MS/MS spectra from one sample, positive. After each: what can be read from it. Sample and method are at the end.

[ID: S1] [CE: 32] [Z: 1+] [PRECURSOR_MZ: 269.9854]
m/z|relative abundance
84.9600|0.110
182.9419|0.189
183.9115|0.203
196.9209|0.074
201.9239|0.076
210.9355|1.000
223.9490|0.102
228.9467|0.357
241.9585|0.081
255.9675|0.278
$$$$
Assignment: Reads as inorganic or metal-containing ion. Confidence 0.80. It comes off at 13.9 min.

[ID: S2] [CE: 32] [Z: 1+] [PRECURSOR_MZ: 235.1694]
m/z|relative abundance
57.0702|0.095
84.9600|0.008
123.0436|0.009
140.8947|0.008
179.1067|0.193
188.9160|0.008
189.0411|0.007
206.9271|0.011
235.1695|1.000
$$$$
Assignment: [M+H]+ of C15H22O2, probably 3,5-Ditert-butyl-4-hydroxybenzaldehyde, CC(C)(C)c1cc(C=O)cc(C(C)(C)C)c1O. Confidence 0.87. It comes off at 13.9 min.
Structure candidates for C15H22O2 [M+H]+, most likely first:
3,5-Ditert-butyl-4-hydroxybenzaldehyde, CC(C)(C)c1cc(C=O)cc(C(C)(C)C)c1O 87%
3,5-Di-tert-butylsalicylaldehyde, CC(C)(C)c1cc(C=O)c(O)c(C(C)(C)C)c1 6%
none of these 7%
Peaks:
235.1695 = C15H23O2+ (precursor)
179.1067 = C11H15O2+ (piece *c1cc(C=O)cc(C(C)(C)C)c1O)
123.0436 = C7H7O2+
57.0702 = C4H9+ (piece *C(C)(C)C)

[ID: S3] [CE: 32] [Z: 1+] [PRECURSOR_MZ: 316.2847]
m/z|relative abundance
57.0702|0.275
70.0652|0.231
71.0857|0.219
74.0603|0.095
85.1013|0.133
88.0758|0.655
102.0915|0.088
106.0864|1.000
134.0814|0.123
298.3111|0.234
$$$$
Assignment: Ion C18H38NO3+, likely [M+H]+ of C18H37NO3; structure open. Confidence 0.70. The spectrum may be mixed. It comes off at 14.0 min.
Structure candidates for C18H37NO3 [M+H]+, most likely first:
N,N-bis(2-hydroxyethyl)tetradecanamide, CCCCCCCCCCCCCC(=O)N(CCO)CCO 25%
none of these 75%
Peaks:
134.0814 = C5H12NO3+
106.0864 = C4H12NO2+
102.0915 = C5H12NO+
88.0758 = C4H10NO+
85.1013 = C6H13+
74.0603 = C3H8NO+
71.0857 = C5H11+
70.0652 = C4H8N+
57.0702 = C4H9+

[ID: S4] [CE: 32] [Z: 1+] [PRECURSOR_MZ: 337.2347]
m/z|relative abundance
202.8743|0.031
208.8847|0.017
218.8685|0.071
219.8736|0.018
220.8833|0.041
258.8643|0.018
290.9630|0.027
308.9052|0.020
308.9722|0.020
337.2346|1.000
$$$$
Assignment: Tentative composition C18H34NaO4+. Another ion of the same compound would help confirm this. The spectrum may be mixed. It comes off at 14.0 min.

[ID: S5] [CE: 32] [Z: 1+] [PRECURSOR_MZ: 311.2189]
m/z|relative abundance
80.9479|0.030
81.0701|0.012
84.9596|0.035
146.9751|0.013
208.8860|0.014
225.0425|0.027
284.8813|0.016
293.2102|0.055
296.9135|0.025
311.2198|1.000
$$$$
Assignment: Low-mass fragments fit 81.0701 C6H9+. It comes off at 14.0 min.

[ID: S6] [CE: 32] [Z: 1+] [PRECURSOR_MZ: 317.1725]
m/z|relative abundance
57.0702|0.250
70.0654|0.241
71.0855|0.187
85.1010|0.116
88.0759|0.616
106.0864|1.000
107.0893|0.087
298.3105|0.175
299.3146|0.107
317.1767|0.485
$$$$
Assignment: Low-mass fragments fit 106.0864 C4H12NO2+, 88.0759 C4H10NO+, 85.1010 C6H13+, 71.0855 C5H11+, 70.0654 C4H8N+, 57.0702 C4H9+. Often a marker: 70.0654 (proline immonium); isomers are possible. The spectrum may be mixed. It comes off at 14.0 min.

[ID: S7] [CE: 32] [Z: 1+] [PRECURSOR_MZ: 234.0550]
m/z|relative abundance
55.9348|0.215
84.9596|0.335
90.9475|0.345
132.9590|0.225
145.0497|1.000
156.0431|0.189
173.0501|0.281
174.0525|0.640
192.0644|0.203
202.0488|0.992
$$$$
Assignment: Low-mass fragments fit 145.0497 C6H9O4+. It comes off at 14.0 min.

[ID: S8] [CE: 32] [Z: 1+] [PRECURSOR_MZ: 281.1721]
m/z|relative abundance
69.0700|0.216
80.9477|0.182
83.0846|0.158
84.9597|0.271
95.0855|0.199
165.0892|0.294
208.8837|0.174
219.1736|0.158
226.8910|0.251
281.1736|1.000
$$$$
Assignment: The ion is C14H26NaO4+. Another ion of the same compound would help confirm this. The spectrum may be mixed. It comes off at 14.0 min.

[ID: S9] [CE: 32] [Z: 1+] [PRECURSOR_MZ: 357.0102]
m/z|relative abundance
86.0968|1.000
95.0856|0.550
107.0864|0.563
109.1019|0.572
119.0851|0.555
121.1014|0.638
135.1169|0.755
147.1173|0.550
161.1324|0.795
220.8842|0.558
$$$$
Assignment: Reads as inorganic or metal-containing ion. This scan alone may not settle the call. Confidence 0.78. The spectrum may be mixed. It comes off at 14.0 min.

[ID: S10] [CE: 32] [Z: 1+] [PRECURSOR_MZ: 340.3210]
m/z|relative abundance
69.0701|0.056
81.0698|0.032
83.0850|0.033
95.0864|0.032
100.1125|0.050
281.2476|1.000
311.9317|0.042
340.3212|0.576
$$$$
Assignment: Probably FA 16:1 ester of choline, C21H42NO2, as [M]+. Confidence 0.74. It comes off at 14.0 min.
Peaks:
340.3212 = C21H42NO2+ (precursor)
281.2476 = C18H33O2+ (C3H9N lost)
100.1125 = C6H14N+
69.0701 = C5H9+

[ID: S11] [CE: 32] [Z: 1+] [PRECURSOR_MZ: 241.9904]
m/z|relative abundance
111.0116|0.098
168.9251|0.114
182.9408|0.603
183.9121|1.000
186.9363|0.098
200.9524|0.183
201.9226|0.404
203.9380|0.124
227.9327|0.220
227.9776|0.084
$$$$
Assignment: Reads as inorganic or metal-containing ion. Confidence 0.80. It comes off at 14.0 min.

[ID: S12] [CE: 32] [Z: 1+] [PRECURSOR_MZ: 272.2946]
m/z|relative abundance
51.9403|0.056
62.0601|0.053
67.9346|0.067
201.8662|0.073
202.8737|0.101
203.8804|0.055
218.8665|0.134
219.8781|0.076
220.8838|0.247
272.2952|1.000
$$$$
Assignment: Tentative composition C17H38NO+. The call may need more than this one scan. It comes off at 14.0 min.

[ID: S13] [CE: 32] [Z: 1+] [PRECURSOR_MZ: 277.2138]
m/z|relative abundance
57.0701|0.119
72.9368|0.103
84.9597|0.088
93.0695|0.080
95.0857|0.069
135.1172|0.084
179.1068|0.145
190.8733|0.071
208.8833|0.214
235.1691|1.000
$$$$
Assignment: Low-mass fragments fit 95.0857 C7H11+, 57.0701 C4H9+. The spectrum may be mixed. It comes off at 14.0 min.

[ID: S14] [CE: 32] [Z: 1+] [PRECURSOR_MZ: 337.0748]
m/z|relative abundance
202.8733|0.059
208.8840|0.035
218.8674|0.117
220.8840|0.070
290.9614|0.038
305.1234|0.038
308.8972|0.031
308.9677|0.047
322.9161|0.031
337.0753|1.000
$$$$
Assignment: Reads as iron adduct ion (Fe2C9H27N3O3+). Confidence 0.53. It comes off at 14.0 min.

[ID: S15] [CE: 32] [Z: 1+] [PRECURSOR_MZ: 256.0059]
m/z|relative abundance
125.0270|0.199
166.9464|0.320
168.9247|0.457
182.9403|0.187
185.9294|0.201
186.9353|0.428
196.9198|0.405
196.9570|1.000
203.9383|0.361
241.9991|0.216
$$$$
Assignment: Reads as inorganic or metal-containing ion. Confidence 0.80. It comes off at 14.0 min.

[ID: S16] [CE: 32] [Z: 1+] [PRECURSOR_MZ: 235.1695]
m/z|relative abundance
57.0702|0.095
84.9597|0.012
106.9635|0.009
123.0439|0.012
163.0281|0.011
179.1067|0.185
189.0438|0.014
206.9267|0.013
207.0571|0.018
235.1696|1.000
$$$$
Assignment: The ion is C15H23O2+. This scan alone may not settle the call. Confidence 0.98. It comes off at 14.0 min.
Structure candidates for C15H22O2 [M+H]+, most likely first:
Petasol, C=C(C)C1CC2(C)C(=CC1=O)CCC(O)C2C 13%
3,5-Ditert-butyl-4-hydroxybenzaldehyde, CC(C)(C)c1cc(C=O)cc(C(C)(C)C)c1O 5%
none of these 82%
Peaks:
235.1696 = C15H23O2+ (precursor)
179.1067 = C11H15O2+ (C4H8 lost)
123.0439 = C7H7O2+
57.0702 = C4H9+

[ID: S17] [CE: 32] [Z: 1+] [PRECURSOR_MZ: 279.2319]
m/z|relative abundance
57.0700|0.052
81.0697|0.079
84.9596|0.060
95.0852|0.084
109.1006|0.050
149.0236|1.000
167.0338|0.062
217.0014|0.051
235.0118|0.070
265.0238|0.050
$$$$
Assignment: The ion is C18H31O2+. This scan alone may not settle the call. Much of the strong signal is not assigned to this ion. The spectrum may be mixed. It comes off at 14.0 min.

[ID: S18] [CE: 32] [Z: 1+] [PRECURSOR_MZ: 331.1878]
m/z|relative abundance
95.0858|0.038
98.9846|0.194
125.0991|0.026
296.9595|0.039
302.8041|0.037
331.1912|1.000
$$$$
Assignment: Low-mass fragments fit 95.0858 C7H11+. Tentative formulas, best first: C18H28NaO4+ 0.14. It comes off at 14.0 min.

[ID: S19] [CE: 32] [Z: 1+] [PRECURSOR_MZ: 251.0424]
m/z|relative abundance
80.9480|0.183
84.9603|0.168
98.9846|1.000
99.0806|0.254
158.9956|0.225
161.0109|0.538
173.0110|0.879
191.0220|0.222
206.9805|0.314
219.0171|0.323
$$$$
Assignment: Reads as metal adduct ion. Confidence 0.53. The spectrum may be mixed. It comes off at 14.0 min.

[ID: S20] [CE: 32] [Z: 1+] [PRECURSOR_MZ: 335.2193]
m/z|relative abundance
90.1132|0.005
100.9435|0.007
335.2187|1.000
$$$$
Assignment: Tentative composition C18H32NaO4+. This scan alone may not settle the call. It comes off at 14.1 min.

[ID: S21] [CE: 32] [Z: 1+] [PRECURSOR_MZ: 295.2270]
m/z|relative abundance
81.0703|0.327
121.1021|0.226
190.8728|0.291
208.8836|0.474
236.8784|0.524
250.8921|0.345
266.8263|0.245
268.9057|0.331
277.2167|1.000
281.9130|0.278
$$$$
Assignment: Precursor loses H2O to 277.2167. Low-mass fragments fit 81.0703 C6H9+. It comes off at 14.1 min.

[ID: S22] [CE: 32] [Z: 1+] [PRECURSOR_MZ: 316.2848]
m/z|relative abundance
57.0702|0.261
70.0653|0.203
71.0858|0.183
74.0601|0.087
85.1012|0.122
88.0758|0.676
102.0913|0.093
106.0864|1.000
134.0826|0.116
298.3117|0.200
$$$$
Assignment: Ion C18H38NO3+, likely [M+H]+ of C18H37NO3; structure open. Confidence 0.70. The spectrum may be mixed. It comes off at 14.1 min.
Structure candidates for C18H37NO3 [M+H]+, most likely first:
N,N-bis(2-hydroxyethyl)tetradecanamide, CCCCCCCCCCCCCC(=O)N(CCO)CCO 25%
none of these 75%
Peaks:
106.0864 = C4H12NO2+
102.0913 = C5H12NO+
88.0758 = C4H10NO+
85.1012 = C6H13+
74.0601 = C3H8NO+
71.0858 = C5H11+
70.0653 = C4H8N+
57.0702 = C4H9+

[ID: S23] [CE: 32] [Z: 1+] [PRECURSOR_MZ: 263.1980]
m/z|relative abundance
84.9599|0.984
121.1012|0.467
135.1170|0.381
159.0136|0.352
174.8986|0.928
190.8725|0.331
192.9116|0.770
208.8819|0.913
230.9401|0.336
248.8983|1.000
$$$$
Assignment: Reads as inorganic or metal-containing ion. This scan alone may not settle the call. Confidence 0.78. The spectrum may be mixed. It comes off at 14.1 min.

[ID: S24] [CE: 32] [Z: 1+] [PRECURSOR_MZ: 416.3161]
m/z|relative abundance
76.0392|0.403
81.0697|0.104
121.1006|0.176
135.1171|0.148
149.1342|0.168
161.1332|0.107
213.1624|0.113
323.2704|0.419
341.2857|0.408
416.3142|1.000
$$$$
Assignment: The ion is C26H42NO3+. It comes off at 14.1 min.

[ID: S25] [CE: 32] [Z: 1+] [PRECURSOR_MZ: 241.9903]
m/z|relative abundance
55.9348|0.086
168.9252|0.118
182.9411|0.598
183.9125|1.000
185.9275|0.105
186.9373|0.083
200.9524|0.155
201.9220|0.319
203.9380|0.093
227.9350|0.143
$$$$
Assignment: Reads as inorganic or metal-containing ion. Confidence 0.80. It comes off at 14.1 min.

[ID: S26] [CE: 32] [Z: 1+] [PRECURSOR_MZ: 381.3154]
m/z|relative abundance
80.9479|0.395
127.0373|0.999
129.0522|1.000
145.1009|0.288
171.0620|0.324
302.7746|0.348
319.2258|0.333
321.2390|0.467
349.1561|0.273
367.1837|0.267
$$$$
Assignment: The ion is C27H41O+. Another ion of the same compound would help confirm this. The spectrum may be mixed. It comes off at 14.1 min.

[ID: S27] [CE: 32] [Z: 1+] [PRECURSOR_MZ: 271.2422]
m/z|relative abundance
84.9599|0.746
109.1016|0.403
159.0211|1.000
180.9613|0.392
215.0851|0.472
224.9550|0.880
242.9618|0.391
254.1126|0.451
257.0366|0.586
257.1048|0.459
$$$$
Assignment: The ion is C20H31+. This scan alone may not settle the call. Much of the strong signal is not assigned to this ion. The spectrum may be mixed. It comes off at 14.1 min.

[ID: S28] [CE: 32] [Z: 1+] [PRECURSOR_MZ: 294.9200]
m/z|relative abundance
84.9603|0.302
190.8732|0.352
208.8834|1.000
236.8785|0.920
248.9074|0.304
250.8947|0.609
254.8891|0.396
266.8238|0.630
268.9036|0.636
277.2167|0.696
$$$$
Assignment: Reads as inorganic or metal-containing ion. This scan alone may not settle the call. Confidence 0.78. The spectrum may be mixed. It comes off at 14.1 min.

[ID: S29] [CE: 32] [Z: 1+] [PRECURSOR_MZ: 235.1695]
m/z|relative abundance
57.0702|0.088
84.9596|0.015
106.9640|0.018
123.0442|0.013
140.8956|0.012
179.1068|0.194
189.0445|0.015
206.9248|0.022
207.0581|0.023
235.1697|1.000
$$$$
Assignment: The ion is C15H23O2+. This scan alone may not settle the call. Confidence 0.98. It comes off at 14.1 min.
Structure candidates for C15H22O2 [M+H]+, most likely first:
Petasol, C=C(C)C1CC2(C)C(=CC1=O)CCC(O)C2C 13%
3,5-Ditert-butyl-4-hydroxybenzaldehyde, CC(C)(C)c1cc(C=O)cc(C(C)(C)C)c1O 5%
none of these 82%
Peaks:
235.1697 = C15H23O2+ (precursor)
179.1068 = C11H15O2+ (C4H8 lost)
123.0442 = C7H7O2+
57.0702 = C4H9+

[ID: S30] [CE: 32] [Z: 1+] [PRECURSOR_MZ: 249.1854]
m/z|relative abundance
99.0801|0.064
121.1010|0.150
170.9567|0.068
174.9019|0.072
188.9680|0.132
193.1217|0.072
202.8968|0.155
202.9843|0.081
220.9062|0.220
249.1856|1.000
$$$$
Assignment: Tentative composition C16H25O2+. The spectrum may be mixed. It comes off at 14.1 min.

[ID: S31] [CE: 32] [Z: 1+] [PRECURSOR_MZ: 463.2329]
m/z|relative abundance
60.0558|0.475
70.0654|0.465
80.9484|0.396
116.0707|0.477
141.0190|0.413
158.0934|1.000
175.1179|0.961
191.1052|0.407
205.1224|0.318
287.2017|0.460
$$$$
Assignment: Precursor loses C6H8O6 to 287.2017. Low-mass fragments fit 116.0707 C5H10NO2+, 70.0654 C4H8N+. Often a marker: 70.0654 (proline immonium); isomers are possible. It comes off at 14.1 min.

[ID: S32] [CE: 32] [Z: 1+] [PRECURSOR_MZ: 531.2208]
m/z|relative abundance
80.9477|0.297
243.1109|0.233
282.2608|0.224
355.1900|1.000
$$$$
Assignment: Tentative composition C26H36NaO10+. Confidence 0.81. It comes off at 14.1 min.
Peaks:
355.1900 = C22H27O4+

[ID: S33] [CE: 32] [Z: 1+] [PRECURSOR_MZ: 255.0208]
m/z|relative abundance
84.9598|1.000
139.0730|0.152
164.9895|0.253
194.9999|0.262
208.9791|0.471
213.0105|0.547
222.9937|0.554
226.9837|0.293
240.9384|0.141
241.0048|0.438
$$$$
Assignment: Reads as calcium adduct ion (CaC6H15O6S+). Confidence 0.57. It comes off at 14.1 min.

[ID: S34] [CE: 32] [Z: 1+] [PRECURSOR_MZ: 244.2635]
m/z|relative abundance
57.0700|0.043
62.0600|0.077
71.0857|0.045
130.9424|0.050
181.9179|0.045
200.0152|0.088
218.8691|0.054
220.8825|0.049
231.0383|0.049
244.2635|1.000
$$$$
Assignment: Ion C15H34NO+, likely [M+H]+ of C15H33NO; structure open. It comes off at 14.1 min.

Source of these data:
Organism: Homo sapiens
Instrument: Thermo Q Exactive HF-X Orbitrap
Material: NIST SRM 1950 blood plasma
Run type: standard
Sample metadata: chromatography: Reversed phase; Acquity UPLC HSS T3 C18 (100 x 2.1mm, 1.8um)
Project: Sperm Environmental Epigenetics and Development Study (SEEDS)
